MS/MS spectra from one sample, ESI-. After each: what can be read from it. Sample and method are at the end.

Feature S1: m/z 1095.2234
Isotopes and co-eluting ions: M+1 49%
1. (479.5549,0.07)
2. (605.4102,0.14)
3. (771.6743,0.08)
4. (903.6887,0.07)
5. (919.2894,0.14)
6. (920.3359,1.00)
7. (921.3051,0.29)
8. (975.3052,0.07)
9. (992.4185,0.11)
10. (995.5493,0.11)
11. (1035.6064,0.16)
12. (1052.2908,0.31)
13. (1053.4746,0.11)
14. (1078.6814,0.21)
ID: Best ion formula, uncertain: C50H47O28-. Another ion of the same compound would help confirm this. Much of the strong signal is not assigned to this ion. It comes off at 51.1 min. Collision energy 35.

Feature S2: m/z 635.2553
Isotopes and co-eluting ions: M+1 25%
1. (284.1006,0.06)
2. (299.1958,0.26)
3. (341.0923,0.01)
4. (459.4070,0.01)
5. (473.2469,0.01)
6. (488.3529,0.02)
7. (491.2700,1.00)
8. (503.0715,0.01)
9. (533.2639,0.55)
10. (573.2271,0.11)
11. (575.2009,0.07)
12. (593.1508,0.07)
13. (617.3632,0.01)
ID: Candidate ion formulas, none certain: C36H38F3N2O3S- (82% of fragment height). It comes off at 51.1 min. Collision energy 35.

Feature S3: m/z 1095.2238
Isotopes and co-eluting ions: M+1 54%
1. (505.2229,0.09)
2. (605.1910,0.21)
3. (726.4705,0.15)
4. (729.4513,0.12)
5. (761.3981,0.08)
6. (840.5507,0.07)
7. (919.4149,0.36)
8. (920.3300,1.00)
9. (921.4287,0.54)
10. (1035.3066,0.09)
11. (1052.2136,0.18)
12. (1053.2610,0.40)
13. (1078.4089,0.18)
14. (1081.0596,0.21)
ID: Best ion formula, uncertain: C50H47O28-. Another ion of the same compound would help confirm this. Much of the strong signal is not assigned to this ion. It comes off at 51.2 min. Collision energy 35.

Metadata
Listed for the study as a whole: Petroselinum crispum, blank sample
Instrument: LTQ-FT (Thermo Fisher Scientific)
This injection: tissue: shoot; treatment: greenhouse grown; organism: Petroselinum crispum; cultivar: Paramount
Title: LC-MS analysis of parsley
